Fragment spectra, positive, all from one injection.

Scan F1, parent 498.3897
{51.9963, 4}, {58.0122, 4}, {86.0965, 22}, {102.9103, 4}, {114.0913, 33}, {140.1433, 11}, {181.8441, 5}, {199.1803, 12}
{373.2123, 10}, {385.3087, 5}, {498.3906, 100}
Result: Tentative composition C27H52N3O5+. A better scan would help confirm this. (p = 0.69). RT = 3.8 min.
Peaks: 498.3906 C27H52N3O5+ precursor | 385.3087 C24H39N3O+• | 199.1803 C11H23N2O+ | 140.1433 C9H18N+ | 114.0913 C6H12NO+ | 86.0965 C5H12N+

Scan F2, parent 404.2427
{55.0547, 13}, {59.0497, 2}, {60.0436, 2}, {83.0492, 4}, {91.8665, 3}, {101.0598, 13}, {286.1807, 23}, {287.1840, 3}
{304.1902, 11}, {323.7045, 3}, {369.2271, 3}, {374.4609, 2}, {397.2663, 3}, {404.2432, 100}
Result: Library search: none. Ranked ion formulas (unconfirmed): C23H34NO5+ (57% of fragment height). If C23H34NO5+: peaks explained: 304.1902 C18H26NO3+, 286.1807 C18H24NO2+, 101.0598 C5H9O2+, 83.0492 C5H7O+, 60.0436 C2H6NO+, 59.0497 C3H7O+, 55.0547 C4H7+. RT = 3.8 min

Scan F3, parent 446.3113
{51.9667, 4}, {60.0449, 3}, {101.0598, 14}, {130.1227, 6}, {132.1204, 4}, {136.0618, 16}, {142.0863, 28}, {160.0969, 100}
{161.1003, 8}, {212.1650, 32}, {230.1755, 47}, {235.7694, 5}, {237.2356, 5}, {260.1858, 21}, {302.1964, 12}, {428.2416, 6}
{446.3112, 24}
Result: Tentative composition C23H44NO7+. (p = 0.54). RT = 3.8 min.
Chance of each structure for C23H43NO7 [M+H]+: 0.33 CCC1CCC(C)C(OC2C(C)CC(C)C(OC3OCC(C)(O)C(NC)C3O)C2O)O1 | 0.67 not listed
Peaks: 446.3112 C23H44NO7+ precursor | 302.1964 C15H28NO5+ (loss of C8H16O2) | 260.1858 C13H26NO4+ (loss of C10H18O3) | 230.1755 C12H24NO3+ | 212.1650 C12H22NO2+ | 160.0969 C7H14NO3+ | 142.0863 C7H12NO2+ | 130.1227 C7H16NO+ | 101.0598 C5H9O2+

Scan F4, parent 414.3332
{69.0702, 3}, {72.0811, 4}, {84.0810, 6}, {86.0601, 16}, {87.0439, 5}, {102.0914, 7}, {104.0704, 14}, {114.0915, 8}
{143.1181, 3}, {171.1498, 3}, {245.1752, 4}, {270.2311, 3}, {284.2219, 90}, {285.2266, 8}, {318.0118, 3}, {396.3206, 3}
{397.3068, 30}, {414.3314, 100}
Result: Tentative composition C22H44N3O4+. A better scan would help confirm this. (p = 0.70). RT = 3.8 min.
Peaks: 414.3314 C22H44N3O4+ precursor | 397.3068 C22H41N2O4+ (loss of NH3) | 284.2219 C16H30NO3+ (loss of C6H14N2O) | 245.1752 C13H25O4+ (loss of C9H19N3) | 114.0915 C6H12NO+ | 104.0704 C4H10NO2+ | 102.0914 C5H12NO+ | 87.0439 C4H7O2+ | 86.0601 C4H8NO+ | 84.0810 C5H10N+ | 72.0811 C4H10N+

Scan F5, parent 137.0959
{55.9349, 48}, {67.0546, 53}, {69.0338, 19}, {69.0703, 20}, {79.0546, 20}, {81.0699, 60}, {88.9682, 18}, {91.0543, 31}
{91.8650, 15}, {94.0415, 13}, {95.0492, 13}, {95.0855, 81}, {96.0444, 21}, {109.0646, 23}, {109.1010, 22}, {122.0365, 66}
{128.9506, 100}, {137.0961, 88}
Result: Ion formula C9H13O+; adduct and structure open. (p = 1.00). RT = 3.9 min.
Peaks: 137.0961 C9H13O+ precursor | 109.1010 C8H13+ (loss of CO) | 109.0646 C7H9O+ (loss of C2H4) | 95.0855 C7H11+ (loss of C2H2O) | 95.0492 C6H7O+ (loss of C3H6) | 94.0415 C6H6O+• | 91.0543 C7H7+ (loss of C2H6O) | 81.0699 C6H9+ (loss of C3H4O) | 79.0546 C6H7+ (loss of C3H6O) | 69.0703 C5H9+ (loss of C4H4O) | 69.0338 C4H5O+ (loss of C5H8) | 67.0546 C5H7+ (loss of C4H6O)

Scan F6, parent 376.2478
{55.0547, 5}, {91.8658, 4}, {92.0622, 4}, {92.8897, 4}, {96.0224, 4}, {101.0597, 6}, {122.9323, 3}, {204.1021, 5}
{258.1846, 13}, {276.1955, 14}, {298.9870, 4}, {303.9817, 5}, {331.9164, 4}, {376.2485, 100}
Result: Tentative composition C22H34NO4+. (p = 0.70). RT = 3.9 min.
Chance of each structure for C22H33NO4 [M+H]+: 0.11 Neotuberostemonine, CCC1C2CCCCN3C(C4CC(C)C(=O)O4)CC(C4C(C)C(=O)OC14)C23 | 0.89 not listed
Peaks: 376.2485 C22H34NO4+ precursor | 276.1955 C17H26NO2+ (loss of C5H8O2) | 258.1846 C17H24NO+ (loss of C5H10O3) | 204.1021 C12H14NO2+ (loss of C10H20O2) | 101.0597 C5H9O2+ | 92.0622 C7H8+• | 55.0547 C4H7+

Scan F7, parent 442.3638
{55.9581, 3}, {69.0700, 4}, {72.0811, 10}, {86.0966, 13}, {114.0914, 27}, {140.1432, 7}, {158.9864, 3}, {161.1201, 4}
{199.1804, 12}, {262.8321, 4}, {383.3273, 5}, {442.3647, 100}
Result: Ion C24H48N3O4+, likely [M+H]+ of C24H47N3O4; structure open. A better scan would help confirm this. (p = 0.92). RT = 4.0 min.
Chance of each structure for C24H47N3O4 [M+H]+: 0.13 CC(=O)NCCCCNCCCCNC(=O)CCCCCCCCCCCCC(=O)O (in silico) | 0.87 not listed
Peaks: 442.3647 C24H48N3O4+ precursor | 383.3273 C22H43N2O3+ (loss of C2H5NO) | 199.1804 C11H23N2O+ | 161.1201 C11H15N+• | 140.1432 C9H18N+ | 114.0914 C6H12NO+ | 86.0966 C5H12N+ | 72.0811 C4H10N+ | 69.0700 C5H9+

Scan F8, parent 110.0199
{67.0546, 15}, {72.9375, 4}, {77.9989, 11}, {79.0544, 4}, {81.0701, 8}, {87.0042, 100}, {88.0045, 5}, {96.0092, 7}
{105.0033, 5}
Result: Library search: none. No formula scored well. RT = 4.0 min

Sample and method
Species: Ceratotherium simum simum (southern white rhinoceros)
Mass spectrometer: Q Exactive
Sample metadata: latitude and longitude as deposited: 32.88 N, 117.23 W; setting: zoo; method: C18 reverse phase, positive ESI, Q Exactive; sex: female; health: healthy; material: feces; extract: methanol-water (1:1)
Data set: SD Zoo - Rhino fecal samples 2019
